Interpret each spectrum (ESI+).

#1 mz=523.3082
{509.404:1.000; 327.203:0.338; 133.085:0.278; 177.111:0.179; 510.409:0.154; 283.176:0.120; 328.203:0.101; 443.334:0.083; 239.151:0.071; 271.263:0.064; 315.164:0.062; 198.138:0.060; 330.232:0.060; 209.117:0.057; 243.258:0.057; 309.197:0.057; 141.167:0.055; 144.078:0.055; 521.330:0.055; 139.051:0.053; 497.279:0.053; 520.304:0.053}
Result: Best ion formula, uncertain: C32H43O6+. A better scan would help confirm this. Some main peaks are unassigned, so the spectrum may be mixed. Eluted at 410 s.

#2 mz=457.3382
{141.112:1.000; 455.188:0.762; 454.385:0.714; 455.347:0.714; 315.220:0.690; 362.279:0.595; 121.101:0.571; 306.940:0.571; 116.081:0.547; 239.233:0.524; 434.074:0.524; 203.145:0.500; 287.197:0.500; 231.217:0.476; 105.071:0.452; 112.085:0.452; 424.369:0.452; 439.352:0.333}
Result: Best ion formula, uncertain: C24H51NaO4P+. This ion alone may not settle the call. Eluted at 511 s.

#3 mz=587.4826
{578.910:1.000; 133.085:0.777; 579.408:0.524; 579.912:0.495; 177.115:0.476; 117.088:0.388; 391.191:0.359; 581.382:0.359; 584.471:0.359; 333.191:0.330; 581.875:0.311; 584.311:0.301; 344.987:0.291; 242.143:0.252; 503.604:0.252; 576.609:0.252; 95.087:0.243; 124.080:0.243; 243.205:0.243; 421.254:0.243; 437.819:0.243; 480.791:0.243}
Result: Best ion formula, uncertain: C34H67O7+. A better scan would help confirm this. Eluted at 423 s.

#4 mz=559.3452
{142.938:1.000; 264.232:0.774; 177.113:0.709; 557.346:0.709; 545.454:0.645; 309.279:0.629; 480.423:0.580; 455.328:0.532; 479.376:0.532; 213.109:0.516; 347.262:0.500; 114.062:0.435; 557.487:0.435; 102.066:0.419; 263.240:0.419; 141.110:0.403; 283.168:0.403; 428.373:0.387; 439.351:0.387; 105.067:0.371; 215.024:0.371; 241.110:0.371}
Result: Best ion formula, uncertain: C26H55O10S+. This ion alone may not settle the call. Eluted at 449 s.

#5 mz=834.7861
{309.278:1.000 (C20H37O2+); 310.287:0.208; 365.136:0.122; 832.593:0.102; 831.607:0.096; 117.070:0.092 (C9H9+); 431.254:0.086; 134.088:0.083; 191.145:0.079; 242.236:0.079; 439.319:0.079; 284.273:0.076; 366.150:0.076; 95.093:0.073; 269.240:0.073; 311.279:0.073; 723.735:0.073 (C51H95O+ (C2H9NO4 lost)); 831.084:0.073; 190.097:0.069; 245.225:0.069 (C18H29+); 250.222:0.069; 266.991:0.069}
Result: Best ion formula, uncertain: C53H104NO5+. A better scan would help confirm this. Eluted at 576 s.

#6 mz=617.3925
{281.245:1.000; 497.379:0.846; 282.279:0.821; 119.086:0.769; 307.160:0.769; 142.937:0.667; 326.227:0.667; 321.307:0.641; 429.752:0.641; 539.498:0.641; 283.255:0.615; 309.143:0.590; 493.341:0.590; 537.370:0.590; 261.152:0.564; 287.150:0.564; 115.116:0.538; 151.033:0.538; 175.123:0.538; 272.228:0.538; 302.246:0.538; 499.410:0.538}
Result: Best ion formula, uncertain: C29H61O11S+. This ion alone may not settle the call. Eluted at 489 s.

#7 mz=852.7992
{283.263:1.000 (C18H35O2+); 284.265:0.445; 511.338:0.128; 365.131:0.107; 849.714:0.104; 231.186:0.102; 285.269:0.096; 337.095:0.096; 848.715:0.093; 215.132:0.081; 221.134:0.081; 232.200:0.075; 203.179:0.072 (C15H23+); 241.132:0.072; 690.161:0.072; 95.089:0.069; 269.234:0.069; 405.224:0.069; 595.409:0.066; 135.105:0.063; 509.309:0.063; 546.392:0.063}
Result: Best ion formula, uncertain: C53H106NO6+. Eluted at 551 s.

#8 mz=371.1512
{105.034:1.000 (C7H5O+); 163.074:0.627 (C10H11O2+); 164.078:0.223; 253.012:0.131; 369.145:0.124; 235.000:0.110; 149.077:0.103; 309.052:0.103; 351.906:0.103; 147.048:0.099; 165.081:0.096; 305.173:0.096; 369.116:0.096; 177.099:0.092; 309.101:0.092; 127.070:0.089; 254.148:0.089; 107.035:0.085 (C3H7O4+); 149.133:0.082 (C11H17+); 197.143:0.082; 206.997:0.082; 213.988:0.082}
Result: Best ion formula, uncertain: C21H23O6+. Eluted at 366 s.

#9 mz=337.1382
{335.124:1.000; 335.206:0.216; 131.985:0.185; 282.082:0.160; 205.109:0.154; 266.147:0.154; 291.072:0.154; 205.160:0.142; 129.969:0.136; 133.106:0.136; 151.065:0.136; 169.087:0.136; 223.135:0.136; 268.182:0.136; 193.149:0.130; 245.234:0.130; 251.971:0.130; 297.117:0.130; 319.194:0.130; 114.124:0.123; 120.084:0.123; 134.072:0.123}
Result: Best ion formula, uncertain: C19H22NaO4+. This ion alone may not settle the call. Eluted at 373 s.

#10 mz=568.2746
{149.059:1.000 (C9H9O2+); 193.086:0.513 (C11H13O3+); 341.102:0.451 (C12H21O11+); 105.033:0.255 (C7H5O+); 150.064:0.092; 194.088:0.087; 342.104:0.086; 385.124:0.046; 106.036:0.034; 137.093:0.031; 566.316:0.027; 190.039:0.023; 115.840:0.022; 551.200:0.022; 142.996:0.021; 271.195:0.020; 343.109:0.020}
Result: Best ion formula, uncertain: C28H42NO11+. Eluted at 361 s.

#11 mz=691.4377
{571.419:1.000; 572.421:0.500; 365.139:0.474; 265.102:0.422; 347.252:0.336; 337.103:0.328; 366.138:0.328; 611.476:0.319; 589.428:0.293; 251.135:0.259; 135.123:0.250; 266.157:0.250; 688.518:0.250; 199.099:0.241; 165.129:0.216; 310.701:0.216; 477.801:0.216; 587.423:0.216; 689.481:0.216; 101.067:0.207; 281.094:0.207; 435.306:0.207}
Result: Best ion formula, uncertain: C34H68KO11+. This ion alone may not settle the call. Eluted at 456 s.

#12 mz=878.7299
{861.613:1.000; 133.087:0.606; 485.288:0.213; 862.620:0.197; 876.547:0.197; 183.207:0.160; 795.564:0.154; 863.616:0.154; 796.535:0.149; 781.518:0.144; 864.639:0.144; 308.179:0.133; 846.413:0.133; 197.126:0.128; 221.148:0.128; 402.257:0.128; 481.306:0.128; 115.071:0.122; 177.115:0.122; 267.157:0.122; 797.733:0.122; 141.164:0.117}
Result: Best ion formula, uncertain: C56H96NO6+. A better scan would help confirm this. Eluted at 400 s.

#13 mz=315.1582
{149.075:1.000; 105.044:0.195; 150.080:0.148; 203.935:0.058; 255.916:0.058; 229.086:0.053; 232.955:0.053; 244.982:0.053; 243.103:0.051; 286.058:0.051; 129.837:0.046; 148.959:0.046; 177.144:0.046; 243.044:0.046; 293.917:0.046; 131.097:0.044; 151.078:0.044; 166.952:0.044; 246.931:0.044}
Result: Best ion formula, uncertain: C19H23O4+. A better scan would help confirm this. Some main peaks are unassigned, so the spectrum may be mixed. Eluted at 601 s.

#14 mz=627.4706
{325.197:1.000 (C18H29O5+); 326.203:0.211; 337.102:0.062; 327.205:0.052; 613.464:0.051; 412.360:0.048; 135.119:0.046; 411.362:0.039; 260.067:0.033; 301.209:0.033; 439.281:0.033; 166.088:0.032; 298.163:0.032; 324.233:0.032; 448.450:0.032; 102.066:0.031; 133.088:0.031; 243.152:0.030; 254.147:0.030; 515.290:0.030; 176.151:0.029; 308.224:0.029}
Result: Tentatively CCCCCCCCCCCCOCCOCCOCCOCCOCCOCCOCCOCCOCCOCCO or a related isomer (C32H66O11, [M+H]+). A better scan would help confirm this. Eluted at 404 s.
Chance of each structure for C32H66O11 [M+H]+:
CCCCCCCCCCCCOCCOCCOCCOCCOCCOCCOCCOCCOCCOCCO: 59%
none of these: 41%

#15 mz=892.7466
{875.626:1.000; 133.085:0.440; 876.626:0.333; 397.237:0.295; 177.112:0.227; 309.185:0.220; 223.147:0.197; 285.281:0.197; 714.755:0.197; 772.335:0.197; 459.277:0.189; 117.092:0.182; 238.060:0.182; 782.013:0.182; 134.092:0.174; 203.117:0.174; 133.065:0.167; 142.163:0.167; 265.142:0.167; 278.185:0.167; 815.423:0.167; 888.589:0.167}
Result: Best ion formula, uncertain: C57H98NO6+. A better scan would help confirm this. Eluted at 430 s.

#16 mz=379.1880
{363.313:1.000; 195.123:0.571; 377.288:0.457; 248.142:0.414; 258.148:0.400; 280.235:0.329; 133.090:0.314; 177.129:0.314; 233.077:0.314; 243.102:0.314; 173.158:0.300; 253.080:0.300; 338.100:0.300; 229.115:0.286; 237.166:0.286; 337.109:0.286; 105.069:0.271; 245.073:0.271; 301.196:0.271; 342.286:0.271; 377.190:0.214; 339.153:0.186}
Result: Composition C22H28NaO4+; not identified further. This ion alone may not settle the call. Eluted at 382 s.

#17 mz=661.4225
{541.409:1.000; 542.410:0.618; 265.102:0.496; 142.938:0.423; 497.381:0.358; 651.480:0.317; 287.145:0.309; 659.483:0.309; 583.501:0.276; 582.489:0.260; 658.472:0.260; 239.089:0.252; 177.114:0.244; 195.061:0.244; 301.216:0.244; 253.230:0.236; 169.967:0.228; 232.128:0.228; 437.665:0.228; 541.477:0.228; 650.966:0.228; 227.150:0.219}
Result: Best ion formula, uncertain: C31H65O12S+. This ion alone may not settle the call. Eluted at 493 s.

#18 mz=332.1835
{149.059:1.000 (C9H9O2+ (C10H17NO2 lost)); 150.063:0.202; 105.034:0.129 (C7H5O+); 151.096:0.034; 131.086:0.032; 148.922:0.031; 219.005:0.029; 267.053:0.029; 106.039:0.027; 330.279:0.027; 134.032:0.026; 296.199:0.026; 147.110:0.024; 209.123:0.024; 316.125:0.024}
Result: Best ion formula, uncertain: C19H26NO4+. A better scan would help confirm this. Eluted at 529 s.

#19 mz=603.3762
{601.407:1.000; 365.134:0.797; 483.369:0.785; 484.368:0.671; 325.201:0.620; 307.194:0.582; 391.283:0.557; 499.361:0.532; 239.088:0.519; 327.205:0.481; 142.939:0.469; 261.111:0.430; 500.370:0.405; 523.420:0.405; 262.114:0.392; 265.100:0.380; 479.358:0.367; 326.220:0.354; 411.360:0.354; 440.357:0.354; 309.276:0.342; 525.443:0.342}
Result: Best ion formula, uncertain: C28H59O11S+. This ion alone may not settle the call. Eluted at 452 s.

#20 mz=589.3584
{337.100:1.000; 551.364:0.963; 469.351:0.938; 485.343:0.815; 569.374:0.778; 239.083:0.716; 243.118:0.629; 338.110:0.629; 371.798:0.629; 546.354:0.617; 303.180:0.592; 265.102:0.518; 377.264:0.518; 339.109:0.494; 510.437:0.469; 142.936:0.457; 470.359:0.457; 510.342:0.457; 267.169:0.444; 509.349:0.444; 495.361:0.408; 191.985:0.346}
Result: Best ion formula, uncertain: C27H57O11S+. This ion alone may not settle the call. Eluted at 419 s.

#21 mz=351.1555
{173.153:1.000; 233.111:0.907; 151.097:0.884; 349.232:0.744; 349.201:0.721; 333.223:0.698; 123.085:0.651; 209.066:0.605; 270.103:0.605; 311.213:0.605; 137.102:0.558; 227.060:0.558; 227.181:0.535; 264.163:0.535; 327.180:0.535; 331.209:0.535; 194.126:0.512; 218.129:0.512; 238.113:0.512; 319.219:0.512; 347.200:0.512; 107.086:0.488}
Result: Best ion formula, uncertain: C20H24NaO4+. This ion alone may not settle the call. Eluted at 341 s.

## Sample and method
Organism: Homo sapiens
Instrument: maXis
Material: skin swab
Data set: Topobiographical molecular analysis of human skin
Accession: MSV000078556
